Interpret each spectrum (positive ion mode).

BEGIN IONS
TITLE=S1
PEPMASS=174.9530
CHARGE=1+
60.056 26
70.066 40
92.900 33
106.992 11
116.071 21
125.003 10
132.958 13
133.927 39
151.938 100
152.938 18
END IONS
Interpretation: Unknown. Observed at 0.3 min.

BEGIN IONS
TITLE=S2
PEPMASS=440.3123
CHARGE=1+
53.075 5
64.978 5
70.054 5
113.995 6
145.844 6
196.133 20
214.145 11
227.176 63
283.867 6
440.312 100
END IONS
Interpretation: Formula candidates: C23H42N3O5+, score 0.37. Observed at 2.0 min.

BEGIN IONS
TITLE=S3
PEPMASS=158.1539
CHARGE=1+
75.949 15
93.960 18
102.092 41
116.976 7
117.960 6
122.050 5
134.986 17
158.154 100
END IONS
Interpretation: Likely formula C9H19NO ([M+H]+, ion C9H20NO+). Observed at 3.3 min.

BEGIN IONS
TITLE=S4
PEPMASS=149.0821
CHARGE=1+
67.030 67 C3H3N2+ (C4H6N2 lost)
68.050 22 C4H6N+ (C3H3N3 lost)
107.061 37 C6H7N2+ (CH2N2 lost)
108.056 20 C5H6N3+ (C2H3N lost)
108.069 22 C6H8N2+•
109.040 14
109.076 17 C6H9N2+ (CN2 lost)
122.072 39 C6H8N3+ (HCN lost)
140.082 17
149.082 100 C7H9N4+ precursor
END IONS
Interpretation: Likely formula C7H8N4 ([M+H]+, ion C7H9N4+). Estimated probability 0.77. Observed at 3.5 min.
Ranked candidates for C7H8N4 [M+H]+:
  (4,6-Dimethylpyrimidin-2-yl)cyanamide, Cc1cc(C)nc(NC#N)n1 (0.08)
  (2,6-dimethylpyrimidin-4-yl)cyanamide, Cc1cc(NC#N)nc(C)n1 (0.08)
  5,7-dimethyl-[1,2,4]triazolo[1,5-a]pyrimidine, Cc1cc(C)n2ncnc2n1 (0.06)
  none of these (0.78)

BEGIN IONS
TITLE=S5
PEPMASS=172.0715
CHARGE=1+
80.955 6
87.020 22 C2H3N2O2+ (C4H7NO lost)
89.072 6 C3H9N2O+ (C3HNO2 lost)
94.982 6
130.025 12 C3H4N3O3+ (C3H6 lost)
130.061 100 C4H8N3O2+ (C2H2O lost)
131.065 8
132.056 8
END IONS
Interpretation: Likely formula C6H9N3O3 ([M+H]+, ion C6H10N3O3+). Estimated probability 0.88. Observed at 4.8 min.

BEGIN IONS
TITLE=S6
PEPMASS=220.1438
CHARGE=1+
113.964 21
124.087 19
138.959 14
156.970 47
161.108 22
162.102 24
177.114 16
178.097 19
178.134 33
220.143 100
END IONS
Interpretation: Precursor loses C2H2O to 178.134, C3H6 to 178.097. By mass alone: 161.108 C10H13N2+, 124.087 C6H10N3+. Observed at 5.8 min.

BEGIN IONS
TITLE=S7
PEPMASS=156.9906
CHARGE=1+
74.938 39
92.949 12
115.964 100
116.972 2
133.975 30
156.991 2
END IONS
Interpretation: Reads as inorganic or metal-containing ion. Estimated probability 0.80. Observed at 6.0 min.

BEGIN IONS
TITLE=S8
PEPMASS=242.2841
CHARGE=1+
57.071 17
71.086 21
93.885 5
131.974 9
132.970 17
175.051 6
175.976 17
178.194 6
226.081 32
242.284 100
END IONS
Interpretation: The ion is C16H36N+. Observed at 10.4 min.

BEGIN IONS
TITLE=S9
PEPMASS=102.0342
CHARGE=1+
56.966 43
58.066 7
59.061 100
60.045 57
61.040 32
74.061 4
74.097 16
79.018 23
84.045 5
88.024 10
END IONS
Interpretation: Not annotated. Observed at 10.5 min.

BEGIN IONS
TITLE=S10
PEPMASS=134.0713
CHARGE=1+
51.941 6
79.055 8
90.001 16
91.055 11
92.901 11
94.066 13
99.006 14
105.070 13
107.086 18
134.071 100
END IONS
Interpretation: The ion is C7H8N3+. This scan alone may not settle the call. Observed at 10.6 min.

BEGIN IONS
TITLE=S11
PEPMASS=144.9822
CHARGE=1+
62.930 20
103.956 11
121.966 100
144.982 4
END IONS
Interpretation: Reads as inorganic or metal-containing ion. Estimated probability 0.80. Observed at 10.8 min.

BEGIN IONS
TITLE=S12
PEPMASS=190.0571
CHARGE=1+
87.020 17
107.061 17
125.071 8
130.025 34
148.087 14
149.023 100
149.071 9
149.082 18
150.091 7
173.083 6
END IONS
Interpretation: Best ion formula, uncertain: C4H8N5O4+. This ion alone may not settle the call. Some main peaks are unassigned, so the spectrum may be mixed. Observed at 11.0 min.

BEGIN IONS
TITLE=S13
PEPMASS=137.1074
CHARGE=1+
56.050 10 C3H6N+ (C5H7N lost)
68.050 5 C4H6N+ (C4H7N lost)
83.969 3
85.009 3
95.061 11 C5H7N2+ (C3H6 lost)
96.069 5
97.077 7 C5H9N2+ (C3H4 lost)
109.076 14 C6H9N2+ (C2H4 lost)
110.071 6
137.107 100 C8H13N2+ precursor
END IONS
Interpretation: The ion is C8H13N2+. This scan alone may not settle the call. Estimated probability 0.98. Observed at 12.8 min.

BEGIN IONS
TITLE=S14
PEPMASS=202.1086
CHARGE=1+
68.915 6
79.988 6
111.969 8
114.134 7
120.056 13 C6H6N3+ (C4H6N2 lost)
161.082 100 C8H9N4+ (C2H3N lost)
161.874 6
175.099 9 C9H11N4+ (HCN lost)
179.093 16
202.109 31 C10H12N5+ precursor
END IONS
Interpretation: The ion is C10H12N5+. This scan alone may not settle the call. Estimated probability 0.97. Observed at 12.9 min.

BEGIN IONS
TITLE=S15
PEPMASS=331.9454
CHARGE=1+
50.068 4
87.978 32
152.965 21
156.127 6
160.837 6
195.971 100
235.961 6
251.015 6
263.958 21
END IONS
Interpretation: Reads as inorganic or metal-containing ion. Estimated probability 0.80. Observed at 13.5 min.

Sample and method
Mass spectrometer: Q Exactive
Run details: method: C18 RP UHPLC, Q Exactive, positive mode; run type: blank
Project: Lab Serum Samples 11122019
Repository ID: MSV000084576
